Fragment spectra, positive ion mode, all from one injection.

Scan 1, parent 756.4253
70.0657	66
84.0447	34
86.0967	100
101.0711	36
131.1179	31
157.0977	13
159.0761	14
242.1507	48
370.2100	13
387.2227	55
C33H58N9O11+; most likely C33H57N9O11 as [M+H]+. No structure assigned. Likely class: Polypeptides. Eluted at 155 s.
Peaks:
- 70.0657 = C4H8N+
- 84.0447 = C4H6NO+
- 86.0967 = C5H12N+
- 101.0711 = C4H9N2O+
- 131.1179 = C6H15N2O+
- 157.0977 = C7H13N2O2+
- 159.0761 = C6H11N2O3+
- 242.1507 = C11H20N3O3+

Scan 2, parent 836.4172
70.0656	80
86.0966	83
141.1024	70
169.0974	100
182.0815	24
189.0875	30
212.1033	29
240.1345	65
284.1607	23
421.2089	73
C37H58N9O13+; most likely C37H57N9O13 as [M+H]+. No structure assigned. Likely class: Carboxylic acids and derivatives. Eluted at 158 s.
Peaks:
- 70.0656 = C4H8N+
- 86.0966 = C5H12N+
- 141.1024 = C7H13N2O+
- 169.0974 = C8H13N2O2+
- 182.0815 = C9H12NO3+
- 189.0875 = C7H13N2O4+
- 212.1033 = C9H14N3O3+
- 240.1345 = C11H18N3O3+
- 284.1607 = C13H22N3O4+
Possible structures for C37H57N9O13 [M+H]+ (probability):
- CC(C)CC(NC(=O)C(NC(=O)C(N)CO)C(C)O)C(=O)NC(CC(N)=O)C(=O)N1CCCC1C(=O)NC(C)C(=O)NC(C)C(=O)NC(Cc1ccc(O)cc1)C(=O)O (in silico) 0.17
- other 0.83

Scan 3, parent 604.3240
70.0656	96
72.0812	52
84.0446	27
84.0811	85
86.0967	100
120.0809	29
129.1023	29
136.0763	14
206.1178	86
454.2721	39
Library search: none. No confident formula. By mass alone: 136.0763 C8H10NO+, 120.0809 C8H10N+, 86.0967 C5H12N+, 84.0811 C5H10N+, 84.0446 C4H6NO+, 72.0812 C4H10N+, 70.0656 C4H8N+. Often a marker: 120.0809 (phenylalanine immonium), 86.0967 (leucine or isoleucine immonium), 84.0811 (lysine or pipecolate immonium); isomers are possible. Eluted at 160 s.

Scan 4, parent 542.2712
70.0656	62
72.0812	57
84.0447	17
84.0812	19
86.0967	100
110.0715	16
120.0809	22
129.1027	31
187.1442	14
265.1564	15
C25H40N3O10+; most likely C25H39N3O10 as [M+H]+. No structure assigned. Likely class: Carboxylic acids and derivatives. Eluted at 161 s.
Peaks:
- 70.0656 = C4H8N+
- 72.0812 = C4H10N+
- 84.0447 = C4H6NO+
- 84.0812 = C5H10N+
- 86.0967 = C5H12N+
- 110.0715 = C5H8N3+
- 120.0809 = C8H10N+
- 129.1027 = C6H13N2O+
- 187.1442 = C9H19N2O2+
- 265.1564 = C14H21N2O3+
Possible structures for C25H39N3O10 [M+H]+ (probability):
- CCC(C)C(NC(=O)C(NCC(=O)C(O)C(O)C(O)CO)C(C)O)C(=O)NC(Cc1ccccc1)C(=O)O (in silico) 0.17
- other 0.83

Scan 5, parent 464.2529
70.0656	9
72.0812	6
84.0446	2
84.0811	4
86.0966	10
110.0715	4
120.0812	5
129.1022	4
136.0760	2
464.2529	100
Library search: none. No confident formula. By mass alone: 136.0760 C8H10NO+, 120.0812 C8H10N+, 110.0715 C5H8N3+, 86.0966 C5H12N+, 84.0811 C5H10N+, 84.0446 C4H6NO+, 72.0812 C4H10N+, 70.0656 C4H8N+. Often a marker: 136.0760 (tyrosine immonium), 120.0812 (phenylalanine immonium), 110.0715 (histidine immonium); isomers are possible. Eluted at 161 s.

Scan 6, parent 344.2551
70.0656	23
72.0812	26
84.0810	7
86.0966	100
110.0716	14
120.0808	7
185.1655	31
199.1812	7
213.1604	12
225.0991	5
Tentatively Val-Leu-Ile, CCC(C)C(NC(=O)C(CC(C)C)NC(=O)C(N)C(C)C)C(=O)O or a related isomer (C17H33N3O4, [M+H]+). Likely class: Polypeptides. Eluted at 163 s.
Peaks:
- 70.0656 = C4H8N+
- 72.0812 = C4H10N+
- 84.0810 = C5H10N+
- 86.0966 = C5H12N+
- 110.0716 = C5H8N3+
- 120.0808 = C8H10N+
- 185.1655 = C10H21N2O+
- 199.1812 = C11H23N2O+
- 213.1604 = C11H21N2O2+
Possible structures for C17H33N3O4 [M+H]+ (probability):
- Val-Ile-Ile, CCC(C)C(NC(=O)C(NC(=O)C(N)C(C)C)C(C)CC)C(=O)O 0.06
- Val-Ile-Leu, CCC(C)C(NC(=O)C(N)C(C)C)C(=O)NC(CC(C)C)C(=O)O 0.04
- Val-Leu-Ile, CCC(C)C(NC(=O)C(CC(C)C)NC(=O)C(N)C(C)C)C(=O)O 0.03
- other 0.87

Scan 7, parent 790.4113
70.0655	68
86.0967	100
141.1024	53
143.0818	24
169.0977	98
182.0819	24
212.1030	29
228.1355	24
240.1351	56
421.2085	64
Ion formula probably C36H56N9O11+. Eluted at 163 s.
Peaks:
- 70.0655 = C4H8N+
- 86.0967 = C5H12N+
- 141.1024 = C7H13N2O+
- 143.0818 = C6H11N2O2+
- 169.0977 = C8H13N2O2+
- 182.0819 = C9H12NO3+
- 212.1030 = C9H14N3O3+
- 228.1355 = C10H18N3O3+
- 240.1351 = C11H18N3O3+

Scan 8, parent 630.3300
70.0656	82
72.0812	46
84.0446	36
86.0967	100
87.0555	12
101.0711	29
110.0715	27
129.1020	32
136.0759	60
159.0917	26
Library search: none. No confident formula. By mass alone: 159.0917 C10H11N2+, 136.0759 C8H10NO+, 110.0715 C5H8N3+, 101.0711 C4H9N2O+, 87.0555 C3H7N2O+, 86.0967 C5H12N+, 84.0446 C4H6NO+, 72.0812 C4H10N+, 70.0656 C4H8N+. Often a marker: 159.0917 (tryptophan immonium), 136.0759 (tyrosine immonium), 110.0715 (histidine immonium); isomers are possible. Eluted at 164 s.

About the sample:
Species: Mus musculus
Mass spectrometer: Q Exactive
Run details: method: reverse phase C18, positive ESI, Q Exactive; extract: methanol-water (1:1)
Study: ABX 3D Mouse Plates 1-16
Repository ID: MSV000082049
